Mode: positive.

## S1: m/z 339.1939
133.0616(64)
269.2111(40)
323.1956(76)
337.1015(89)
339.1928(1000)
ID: Ion formula probably C20H28NaO3+. A better scan would help confirm this. RT = 5.1 min

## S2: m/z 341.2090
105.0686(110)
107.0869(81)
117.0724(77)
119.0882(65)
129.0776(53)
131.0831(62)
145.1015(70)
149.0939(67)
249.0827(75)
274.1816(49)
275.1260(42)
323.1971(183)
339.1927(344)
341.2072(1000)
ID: Ion formula probably C20H30NaO3+. RT = 5.2 min

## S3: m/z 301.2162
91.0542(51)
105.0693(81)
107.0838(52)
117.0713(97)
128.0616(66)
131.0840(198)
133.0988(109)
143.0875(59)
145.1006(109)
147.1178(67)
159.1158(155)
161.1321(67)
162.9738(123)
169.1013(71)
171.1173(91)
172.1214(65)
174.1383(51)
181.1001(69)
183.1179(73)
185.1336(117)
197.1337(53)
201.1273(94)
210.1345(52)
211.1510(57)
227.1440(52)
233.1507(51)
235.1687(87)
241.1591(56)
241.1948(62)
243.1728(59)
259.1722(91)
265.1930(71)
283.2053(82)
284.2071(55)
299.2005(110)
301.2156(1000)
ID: Composition C20H29O2+; not identified further. RT = 5.5 min

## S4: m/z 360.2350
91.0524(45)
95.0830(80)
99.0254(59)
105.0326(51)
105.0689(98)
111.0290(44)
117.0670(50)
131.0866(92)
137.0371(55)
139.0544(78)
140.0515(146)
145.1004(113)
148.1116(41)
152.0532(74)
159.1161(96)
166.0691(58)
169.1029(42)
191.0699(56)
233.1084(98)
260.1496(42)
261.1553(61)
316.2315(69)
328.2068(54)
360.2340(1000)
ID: Ion formula probably C22H34NOS+. A better scan would help confirm this. RT = 5.8 min

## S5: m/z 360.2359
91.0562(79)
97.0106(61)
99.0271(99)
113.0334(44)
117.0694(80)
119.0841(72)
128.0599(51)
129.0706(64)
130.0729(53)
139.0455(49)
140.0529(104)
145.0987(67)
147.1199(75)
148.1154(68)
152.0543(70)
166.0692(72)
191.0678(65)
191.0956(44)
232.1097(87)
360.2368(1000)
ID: Ion formula probably C22H34NOS+. RT = 6.3 min.
Peaks: m/z 360.2368 C22H34NOS+ precursor; m/z 166.0692 C9H12NS+; m/z 148.1154 C7H18NS+; m/z 147.1199 C8H19S+; m/z 140.0529 C7H10NS+; m/z 139.0455 C7H9NS+•; m/z 129.0706 C10H9+; m/z 117.0694 C9H9+; m/z 99.0271 C5H7S+; m/z 97.0106 C5H5S+
Chance of each structure for C22H33NOS [M+H]+: Curacin D, C=CCC(CCC=CC=CCCC=CC1CSC(C2CC2C)=N1)OC, p=0.30; CC=CC=C(C=C(C)SCCCCOCc1ccccc1)CCCN, p=0.10; C=CCC(O)CCC(C)=CC=CCCC=CC1CSC(C2CC2C)=N1, p=0.07; not listed, p=0.53

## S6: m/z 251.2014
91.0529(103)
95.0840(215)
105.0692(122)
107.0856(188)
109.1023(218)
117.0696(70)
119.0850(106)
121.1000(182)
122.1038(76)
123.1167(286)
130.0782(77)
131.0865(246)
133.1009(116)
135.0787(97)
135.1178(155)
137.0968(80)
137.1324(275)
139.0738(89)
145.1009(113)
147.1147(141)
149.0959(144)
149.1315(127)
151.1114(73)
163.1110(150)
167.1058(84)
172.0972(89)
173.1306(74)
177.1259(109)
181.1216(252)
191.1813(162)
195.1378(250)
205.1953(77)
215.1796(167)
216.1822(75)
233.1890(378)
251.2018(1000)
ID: Tentatively the lipid FA 16:3 (C16H26O2, [M+H]+). A better scan would help confirm this. RT = 6.4 min.
Peaks: m/z 251.2018 C16H27O2+ precursor; m/z 233.1890 C16H25O+ (loss of H2O); m/z 215.1796 C16H23+ (loss of 2 H2O); m/z 205.1953 C15H25+ (loss of CH2O2); m/z 195.1378 C12H19O2+ (loss of C4H8); m/z 181.1216 C11H17O2+ (loss of C5H10); m/z 167.1058 C10H15O2+ (loss of C6H12); m/z 163.1110 C11H15O+ (loss of C5H12O); m/z 151.1114 C10H15O+; m/z 149.1315 C11H17+; m/z 149.0959 C10H13O+; m/z 137.1324 C10H17+; m/z 137.0968 C9H13O+; m/z 135.1178 C10H15+; m/z 133.1009 C10H13+; m/z 131.0865 C10H11+; m/z 130.0782 C10H10+•; m/z 123.1167 C9H15+; m/z 119.0850 C9H11+; m/z 117.0696 C9H9+; m/z 107.0856 C8H11+; m/z 105.0692 C8H9+

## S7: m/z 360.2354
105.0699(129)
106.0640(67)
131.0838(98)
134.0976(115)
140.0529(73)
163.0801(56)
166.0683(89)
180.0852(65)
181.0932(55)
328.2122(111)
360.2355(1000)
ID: Ion formula probably C22H34NOS+. A better scan would help confirm this. RT = 7.3 min

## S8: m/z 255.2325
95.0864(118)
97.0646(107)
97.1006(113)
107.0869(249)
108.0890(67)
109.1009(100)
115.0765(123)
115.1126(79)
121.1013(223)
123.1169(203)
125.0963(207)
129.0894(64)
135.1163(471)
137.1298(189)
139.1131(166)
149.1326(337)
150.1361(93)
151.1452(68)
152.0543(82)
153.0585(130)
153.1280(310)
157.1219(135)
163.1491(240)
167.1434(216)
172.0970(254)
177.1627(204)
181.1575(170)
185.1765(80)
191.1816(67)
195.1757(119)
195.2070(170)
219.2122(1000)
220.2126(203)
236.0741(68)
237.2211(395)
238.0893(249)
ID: Composition C16H31O2+; not identified further. A better scan would help confirm this. RT = 7.8 min

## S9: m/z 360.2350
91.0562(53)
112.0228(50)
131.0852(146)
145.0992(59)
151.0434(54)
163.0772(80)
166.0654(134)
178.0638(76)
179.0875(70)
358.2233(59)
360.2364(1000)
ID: Ion formula probably C22H34NOS+. A better scan would help confirm this. RT = 7.9 min

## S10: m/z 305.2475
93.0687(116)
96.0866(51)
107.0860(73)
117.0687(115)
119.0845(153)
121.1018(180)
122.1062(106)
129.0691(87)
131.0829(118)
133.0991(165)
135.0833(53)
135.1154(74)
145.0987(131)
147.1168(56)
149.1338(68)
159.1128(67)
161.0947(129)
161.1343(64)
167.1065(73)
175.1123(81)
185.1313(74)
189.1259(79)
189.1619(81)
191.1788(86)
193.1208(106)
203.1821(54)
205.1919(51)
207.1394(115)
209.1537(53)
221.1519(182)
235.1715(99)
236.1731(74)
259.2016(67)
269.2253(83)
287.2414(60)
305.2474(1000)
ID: Composition C20H33O2+; not identified further. A better scan would help confirm this. RT = 8.0 min

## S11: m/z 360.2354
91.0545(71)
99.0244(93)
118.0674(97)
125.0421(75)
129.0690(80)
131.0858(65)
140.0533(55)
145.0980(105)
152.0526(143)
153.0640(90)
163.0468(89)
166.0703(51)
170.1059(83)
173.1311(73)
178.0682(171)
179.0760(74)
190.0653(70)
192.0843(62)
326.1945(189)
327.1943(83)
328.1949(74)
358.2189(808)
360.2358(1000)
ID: Ion formula probably C22H34NOS+. A better scan would help confirm this. RT = 8.6 min

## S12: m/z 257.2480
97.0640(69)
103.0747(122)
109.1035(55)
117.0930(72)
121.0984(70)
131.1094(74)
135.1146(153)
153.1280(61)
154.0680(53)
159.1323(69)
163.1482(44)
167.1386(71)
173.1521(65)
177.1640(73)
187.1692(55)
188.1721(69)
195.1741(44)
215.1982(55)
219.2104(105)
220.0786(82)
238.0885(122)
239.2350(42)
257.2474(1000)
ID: Likely formula C16H32O2 ([M+H]+, ion C16H33O2+). RT = 8.7 min

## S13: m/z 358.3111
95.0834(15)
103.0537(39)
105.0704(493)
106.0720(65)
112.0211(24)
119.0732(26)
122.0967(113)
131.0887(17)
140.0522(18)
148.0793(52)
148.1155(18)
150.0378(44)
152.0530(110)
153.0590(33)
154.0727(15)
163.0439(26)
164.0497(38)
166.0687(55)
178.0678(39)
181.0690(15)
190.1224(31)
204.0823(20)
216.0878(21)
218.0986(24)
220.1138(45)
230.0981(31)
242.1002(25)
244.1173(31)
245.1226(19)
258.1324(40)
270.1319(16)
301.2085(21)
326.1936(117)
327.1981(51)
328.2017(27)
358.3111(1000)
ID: Likely formula C24H39NO ([M+H]+, ion C24H40NO+). RT = 8.7 min.
Peaks: m/z 358.3111 C24H40NO+ precursor; m/z 190.1224 C12H16NO+; m/z 122.0967 C8H12N+; m/z 105.0704 C8H9+; m/z 103.0537 C8H7+

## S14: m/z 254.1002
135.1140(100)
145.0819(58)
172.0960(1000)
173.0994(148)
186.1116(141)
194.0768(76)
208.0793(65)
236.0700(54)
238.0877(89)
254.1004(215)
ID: Likely formula C10H17NO5 ([M+Na]+, ion C10H17NNaO5+). RT = 8.8 min.
Peaks: m/z 254.1004 C10H17NNaO5+ precursor; m/z 186.1116 C9H16NO3+ (loss of CHNaO2); m/z 172.0960 C8H14NO3+ (loss of C2H3NaO2)
Chance of each structure for C10H17NO5 [M+Na]+: 2-[acetyl(2-acetyloxyethyl)amino]ethyl acetate, CC(=O)OCCN(CCOC(C)=O)C(C)=O, p=0.42; (2-acetamido-3-acetyloxybutyl) acetate, CC(=O)NC(COC(C)=O)C(C)OC(C)=O, p=0.04; CC(=O)OCC(COC(C)=O)N(C)C(C)=O (in silico), p=0.03; not listed, p=0.51

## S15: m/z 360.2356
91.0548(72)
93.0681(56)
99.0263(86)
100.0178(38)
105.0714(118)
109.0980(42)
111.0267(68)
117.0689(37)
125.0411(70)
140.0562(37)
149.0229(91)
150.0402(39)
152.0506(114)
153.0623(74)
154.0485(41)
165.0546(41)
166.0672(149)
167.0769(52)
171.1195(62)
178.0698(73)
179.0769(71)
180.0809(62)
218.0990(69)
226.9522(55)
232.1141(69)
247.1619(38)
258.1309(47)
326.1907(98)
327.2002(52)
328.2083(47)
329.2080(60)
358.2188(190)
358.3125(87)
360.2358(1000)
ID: Likely formula C22H33NOS ([M+H]+, ion C22H34NOS+). RT = 9.2 min

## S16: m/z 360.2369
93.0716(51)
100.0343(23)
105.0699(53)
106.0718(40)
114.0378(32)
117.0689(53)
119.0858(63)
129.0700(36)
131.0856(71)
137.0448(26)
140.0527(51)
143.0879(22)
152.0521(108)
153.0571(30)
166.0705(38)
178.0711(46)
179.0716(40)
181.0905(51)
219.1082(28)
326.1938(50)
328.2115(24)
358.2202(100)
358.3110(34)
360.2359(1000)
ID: Likely formula C22H33NOS ([M+H]+, ion C22H34NOS+). RT = 9.7 min.
Peaks: m/z 360.2359 C22H34NOS+ precursor; m/z 326.1938 C21H28NS+ (loss of CH6O); m/z 219.1082 C13H17NS+•; m/z 152.0521 C8H10NS+; m/z 143.0879 C8H15S+; m/z 140.0527 C7H10NS+; m/z 131.0856 C10H11+; m/z 129.0700 C10H9+; m/z 119.0858 C9H11+; m/z 117.0689 C9H9+; m/z 114.0378 C5H8NS+; m/z 105.0699 C8H9+
Chance of each structure for C22H33NOS [M+H]+: Curacin D, C=CCC(CCC=CC=CCCC=CC1CSC(C2CC2C)=N1)OC, p=0.49; C=CCC(CCC(C)=CC=CCCC=CC1CSC(C2CC2)=N1)OC, p=0.06; C=CCC(O)CCC(C)=CC=CCCC=CC1CSC(C2CC2C)=N1, p=0.03; not listed, p=0.42

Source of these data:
Organism: Cyanobacteria
MS platform: maXis
Title: Cyanobacteria Plate 32 33 34
